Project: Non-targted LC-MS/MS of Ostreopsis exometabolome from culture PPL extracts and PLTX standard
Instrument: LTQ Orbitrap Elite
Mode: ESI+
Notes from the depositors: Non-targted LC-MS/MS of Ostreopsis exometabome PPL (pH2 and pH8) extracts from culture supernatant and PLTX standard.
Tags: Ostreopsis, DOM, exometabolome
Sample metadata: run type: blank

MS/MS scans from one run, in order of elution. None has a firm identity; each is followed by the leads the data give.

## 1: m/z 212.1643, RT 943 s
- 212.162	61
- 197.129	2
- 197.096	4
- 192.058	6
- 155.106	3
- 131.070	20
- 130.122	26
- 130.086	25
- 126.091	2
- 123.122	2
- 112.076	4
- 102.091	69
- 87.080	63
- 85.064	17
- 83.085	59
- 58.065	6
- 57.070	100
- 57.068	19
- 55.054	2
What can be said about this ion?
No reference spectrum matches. Ranked ion formulas (unconfirmed): C12H22NO2+, score 0.87. Under C12H22NO2+: peaks explained: 130.122 C7H16NO+, 130.086 C6H12NO2+, 112.076 C6H10NO+, 102.091 C5H12NO+, 87.080 C5H11O+, 85.064 C5H9O+, 83.085 C6H11+, 58.065 C3H8N+, 57.070 C4H9+.

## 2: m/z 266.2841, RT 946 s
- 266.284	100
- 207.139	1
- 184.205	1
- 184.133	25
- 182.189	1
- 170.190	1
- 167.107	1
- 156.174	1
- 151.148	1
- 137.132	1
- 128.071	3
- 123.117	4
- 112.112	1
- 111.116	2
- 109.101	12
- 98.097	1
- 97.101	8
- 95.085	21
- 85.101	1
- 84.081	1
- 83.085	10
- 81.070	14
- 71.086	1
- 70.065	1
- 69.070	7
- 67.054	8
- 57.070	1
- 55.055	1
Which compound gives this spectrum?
The ion is C18H36N+. (p = 1.00).
Peak formulas, by exact mass: 55.055 C4H7+ | 67.054 C5H7+ | 69.070 C5H9+ | 81.070 C6H9+ | 83.085 C6H11+ | 84.081 C5H10N+ | 95.085 C7H11+ | 97.101 C7H13+ | 109.101 C8H13+ | 111.116 C8H15+ | 123.117 C9H15+ | 137.132 C10H17+ | 266.284 C18H36N+ (precursor)

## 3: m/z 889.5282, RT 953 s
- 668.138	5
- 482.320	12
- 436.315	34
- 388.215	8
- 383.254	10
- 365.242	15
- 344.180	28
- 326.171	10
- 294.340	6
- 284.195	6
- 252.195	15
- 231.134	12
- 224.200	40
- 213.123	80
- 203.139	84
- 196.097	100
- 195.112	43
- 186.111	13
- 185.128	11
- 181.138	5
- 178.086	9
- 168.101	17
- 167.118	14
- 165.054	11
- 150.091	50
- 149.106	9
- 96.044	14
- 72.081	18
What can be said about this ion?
Best ion formula, uncertain: C45H73N6O12+. (p = 0.54).
Chance of each structure for C45H72N6O12 [M+H]+: CCCCCCC=CCC(=O)NC(C(=O)NC(CO)C(O)CC(=O)NC(C(=O)NC(C=CC(=O)NC(C(=O)N(C)C(Cc1ccc(O)cc1)C(=O)O)C(C)C)CO)C(C)C)C(C)C (in silico), p=11% | not listed, p=89%
Peak formulas, by exact mass: 72.081 C4H10N+ | 96.044 C5H6NO+ | 149.106 C9H13N2+ | 150.091 C9H12NO+ | 165.054 C9H9O3+ | 167.118 C9H15N2O+ | 168.101 C9H14NO2+ | 178.086 C10H12NO2+ | 185.128 C9H17N2O2+ | 195.112 C10H15N2O2+ | 196.097 C10H14NO3+ | 203.139 C9H19N2O3+ | 213.123 C10H17N2O3+ | 224.200 C14H26NO+ | 252.195 C15H26NO2+ | 326.171 C15H24N3O5+ | 344.180 C15H26N3O6+ | 436.315 C24H42N3O4+ | 482.320 C25H44N3O6+

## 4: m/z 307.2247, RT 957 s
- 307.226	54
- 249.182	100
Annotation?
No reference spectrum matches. Ranked ion formulas (unconfirmed): C17H32NaO3+, score 0.09.

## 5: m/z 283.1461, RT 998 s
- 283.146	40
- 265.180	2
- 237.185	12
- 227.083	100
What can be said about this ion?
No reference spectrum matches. Ranked ion formulas (unconfirmed): C16H24ClO2+, score 0.10. Mass differences fit C4H8 to 227.083.

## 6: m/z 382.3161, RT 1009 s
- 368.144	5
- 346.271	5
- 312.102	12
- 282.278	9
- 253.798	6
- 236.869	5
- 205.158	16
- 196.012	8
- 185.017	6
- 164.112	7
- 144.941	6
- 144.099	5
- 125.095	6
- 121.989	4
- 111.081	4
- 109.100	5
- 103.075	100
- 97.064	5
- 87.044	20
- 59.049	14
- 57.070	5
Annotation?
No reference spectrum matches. No formula scored well. Fragments with one fitting formula: 109.100 C8H13+, 103.075 C5H11O2+, 87.044 C4H7O2+, 59.049 C3H7O+, 57.070 C4H9+.

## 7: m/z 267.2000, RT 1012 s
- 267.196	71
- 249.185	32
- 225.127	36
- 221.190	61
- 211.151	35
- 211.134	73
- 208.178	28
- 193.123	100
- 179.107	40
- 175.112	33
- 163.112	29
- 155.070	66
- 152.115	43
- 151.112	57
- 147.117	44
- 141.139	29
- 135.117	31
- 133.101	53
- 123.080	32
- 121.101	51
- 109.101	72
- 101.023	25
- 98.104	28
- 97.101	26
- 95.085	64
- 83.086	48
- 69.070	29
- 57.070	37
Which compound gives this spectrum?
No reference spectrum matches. No formula scored well. Fragments with one fitting formula: 57.070 C4H9+.

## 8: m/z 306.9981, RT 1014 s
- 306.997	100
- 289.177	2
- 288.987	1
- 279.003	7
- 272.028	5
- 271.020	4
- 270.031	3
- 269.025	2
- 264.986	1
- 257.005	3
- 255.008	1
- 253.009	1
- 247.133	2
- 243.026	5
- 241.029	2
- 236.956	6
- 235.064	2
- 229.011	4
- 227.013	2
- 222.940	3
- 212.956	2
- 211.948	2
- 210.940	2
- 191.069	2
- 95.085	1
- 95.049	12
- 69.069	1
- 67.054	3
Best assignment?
Best ion formula, uncertain: C12H9ClNaO6+. (p = 0.54).
Peak formulas, by exact mass: 67.054 C5H7+ | 95.049 C6H7O+ | 212.956 C6H3ClNaO5+ (C6H6O lost) | 229.011 C10H6NaO5+ (C2H3ClO lost) | 243.026 C11H8NaO5+ (CHClO lost) | 257.005 C11H6NaO6+ (CH3Cl lost) | 264.986 C10H7ClNaO5+ (C2H2O lost) | 271.020 C12H8NaO6+ (HCl lost) | 272.028 C12H9NaO6+• | 279.003 C11H9ClNaO5+ (CO lost) | 288.987 C12H7ClNaO5+ (H2O lost) | 306.997 C12H9ClNaO6+ (precursor)

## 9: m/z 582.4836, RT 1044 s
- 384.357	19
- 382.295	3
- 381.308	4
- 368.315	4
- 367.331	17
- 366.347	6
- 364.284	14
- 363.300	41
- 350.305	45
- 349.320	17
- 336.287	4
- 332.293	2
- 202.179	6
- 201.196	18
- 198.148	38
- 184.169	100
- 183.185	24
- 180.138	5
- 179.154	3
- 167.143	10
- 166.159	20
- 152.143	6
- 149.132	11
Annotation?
Best ion formula, uncertain: C33H64N3O5+. (p = 0.56).
Peak formulas, by exact mass: 149.132 C11H17+ | 152.143 C10H18N+ | 166.159 C11H20N+ | 167.143 C11H19O+ | 180.138 C11H18NO+ | 183.185 C11H23N2+ | 184.169 C11H22NO+ | 198.148 C11H20NO2+ | 201.196 C11H25N2O+ | 202.179 C11H24NO2+ | 349.320 C22H41N2O+ | 350.305 C22H40NO2+ | 363.300 C22H39N2O2+ | 364.284 C22H38NO3+ | 366.347 C22H44N3O+ | 367.331 C22H43N2O2+ | 368.315 C22H42NO3+ | 384.357 C22H46N3O2+

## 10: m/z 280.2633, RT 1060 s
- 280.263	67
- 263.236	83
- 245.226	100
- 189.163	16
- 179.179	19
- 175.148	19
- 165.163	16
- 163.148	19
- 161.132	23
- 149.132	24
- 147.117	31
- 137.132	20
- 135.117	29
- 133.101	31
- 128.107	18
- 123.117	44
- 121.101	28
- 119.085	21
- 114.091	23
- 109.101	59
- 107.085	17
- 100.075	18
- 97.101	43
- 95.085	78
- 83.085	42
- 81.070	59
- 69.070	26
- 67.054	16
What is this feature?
A weak lead: FA 18:2 amide, C18H33NO, [M+H]+. (p = 0.65).
Peak formulas, by exact mass: 67.054 C5H7+ | 69.070 C5H9+ | 81.070 C6H9+ | 83.085 C6H11+ | 95.085 C7H11+ | 97.101 C7H13+ | 100.075 C5H10NO+ | 107.085 C8H11+ | 109.101 C8H13+ | 114.091 C6H12NO+ | 119.085 C9H11+ | 121.101 C9H13+ | 123.117 C9H15+ | 128.107 C7H14NO+ | 133.101 C10H13+ | 135.117 C10H15+ | 137.132 C10H17+ | 147.117 C11H15+ | 149.132 C11H17+ | 163.148 C12H19+ | 165.163 C12H21+ | 179.179 C13H23+ | 245.226 C18H29+ (H2O + NH3 lost) | 263.236 C18H31O+ (NH3 lost) | 280.263 C18H34NO+ (precursor)

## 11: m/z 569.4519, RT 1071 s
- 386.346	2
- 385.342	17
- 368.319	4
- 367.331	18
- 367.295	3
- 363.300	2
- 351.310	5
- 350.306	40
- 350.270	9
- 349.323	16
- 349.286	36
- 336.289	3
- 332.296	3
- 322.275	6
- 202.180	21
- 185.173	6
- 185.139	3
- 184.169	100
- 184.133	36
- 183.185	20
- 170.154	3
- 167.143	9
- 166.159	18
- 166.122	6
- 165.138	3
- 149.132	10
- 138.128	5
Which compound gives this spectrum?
Best ion formula, uncertain: C32H61N2O6+. (p = 0.86).
Chance of each structure for C32H60N2O6 [M+H]+: O=C(O)CCCCCCCCCCNC(=O)CCCCCCCCC(=O)NCCCCCCCCCCC(=O)O, p=19% | CC(C)C1CC(OC(=O)CCCCCCCCC(=O)OC2CC(C(C)C)N(O)C(C(C)C)C2)CC(C(C)C)N1O, p=5% | not listed, p=76%
Peak formulas, by exact mass: 138.128 C9H16N+ | 149.132 C11H17+ | 166.122 C10H16NO+ | 166.159 C11H20N+ | 167.143 C11H19O+ | 183.185 C11H23N2+ | 184.133 C10H18NO2+ | 184.169 C11H22NO+ | 202.180 C11H24NO2+ | 322.275 C20H36NO2+ | 367.331 C22H43N2O2+ | 385.342 C22H45N2O3+

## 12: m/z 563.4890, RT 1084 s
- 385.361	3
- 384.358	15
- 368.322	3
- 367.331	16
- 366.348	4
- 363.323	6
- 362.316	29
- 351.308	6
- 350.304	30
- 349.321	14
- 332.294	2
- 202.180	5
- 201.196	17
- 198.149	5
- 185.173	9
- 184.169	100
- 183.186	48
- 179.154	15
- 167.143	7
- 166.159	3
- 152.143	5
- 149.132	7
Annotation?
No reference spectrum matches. Ranked ion formulas (unconfirmed): C33H63N4O3+, score 0.26. Fragments with one fitting formula: 167.143 C11H19O+, 152.143 C10H18N+, 149.132 C11H17+.

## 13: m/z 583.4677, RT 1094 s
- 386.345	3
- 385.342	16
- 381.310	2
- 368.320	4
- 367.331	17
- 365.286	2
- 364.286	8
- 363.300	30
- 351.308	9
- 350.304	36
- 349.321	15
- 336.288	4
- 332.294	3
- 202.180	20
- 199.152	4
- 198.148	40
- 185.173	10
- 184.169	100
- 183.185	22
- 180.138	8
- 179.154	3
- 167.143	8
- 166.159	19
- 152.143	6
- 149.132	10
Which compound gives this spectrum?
Likely formula C33H62N2O6 ([M+H]+, ion C33H63N2O6+). (p = 0.84).
Chance of each structure for C33H62N2O6 [M+H]+: O=C(O)CCCCCCCCCCNC(=O)CCCCCCCCCCNC(=O)CCCCCCCCCC(=O)O (in silico), p=10% | not listed, p=90%
Peak formulas, by exact mass: 149.132 C11H17+ | 152.143 C10H18N+ | 166.159 C11H20N+ | 167.143 C11H19O+ | 180.138 C11H18NO+ | 183.185 C11H23N2+ | 184.169 C11H22NO+ | 198.148 C11H20NO2+ | 202.180 C11H24NO2+ | 336.288 C21H38NO2+ | 349.321 C22H41N2O+ | 350.304 C22H40NO2+ | 363.300 C22H39N2O2+ | 367.331 C22H43N2O2+ | 385.342 C22H45N2O3+

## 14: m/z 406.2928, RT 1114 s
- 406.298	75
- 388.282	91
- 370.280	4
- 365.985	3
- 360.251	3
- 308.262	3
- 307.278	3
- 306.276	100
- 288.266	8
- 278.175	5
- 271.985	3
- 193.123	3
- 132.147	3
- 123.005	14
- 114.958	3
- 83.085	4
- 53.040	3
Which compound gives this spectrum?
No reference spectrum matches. Ranked ion formulas (unconfirmed): C22H41NNaO4+, score 0.31. Mass differences fit H2O to 388.282.

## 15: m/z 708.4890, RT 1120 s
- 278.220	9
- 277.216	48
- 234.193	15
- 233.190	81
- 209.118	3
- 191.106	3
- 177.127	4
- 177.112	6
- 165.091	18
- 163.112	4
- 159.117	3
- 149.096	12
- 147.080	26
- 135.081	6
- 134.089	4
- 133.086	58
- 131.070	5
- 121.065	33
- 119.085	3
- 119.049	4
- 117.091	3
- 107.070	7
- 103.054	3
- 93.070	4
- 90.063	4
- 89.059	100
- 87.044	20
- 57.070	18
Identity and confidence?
Tentatively Octoxynol-11, CC(C)(C)CC(C)(C)c1ccc(OCCOCCOCCOCCOCCOCCOCCOCCOCCOCCOCCO)cc1 (C36H66O12, [M+NH4]+). (p = 0.56).
Chance of each structure for C36H66O12 [M+NH4]+: Octoxynol-11, CC(C)(C)CC(C)(C)c1ccc(OCCOCCOCCOCCOCCOCCOCCOCCOCCOCCOCCO)cc1, p=56% | CCCCCCCCc1ccc(OCCOCCOCCOCCOCCOCCOCCOCCOCCOCCOCCO)cc1, p=8% | not listed, p=36%
Peak formulas, by exact mass: 57.070 C4H9+ | 87.044 C4H7O2+ | 89.059 C4H9O2+ | 93.070 C7H9+ | 107.070 C4H11O3+ | 119.049 C8H7O+ | 121.065 C8H9O+ | 131.070 C6H11O3+ | 133.086 C6H13O3+ | 135.081 C9H11O+ | 147.080 C10H11O+ | 149.096 C10H13O+ | 165.091 C10H13O2+ | 177.112 C8H17O4+ | 177.127 C12H17O+ | 233.190 C16H25O+ | 277.216 C18H29O2+
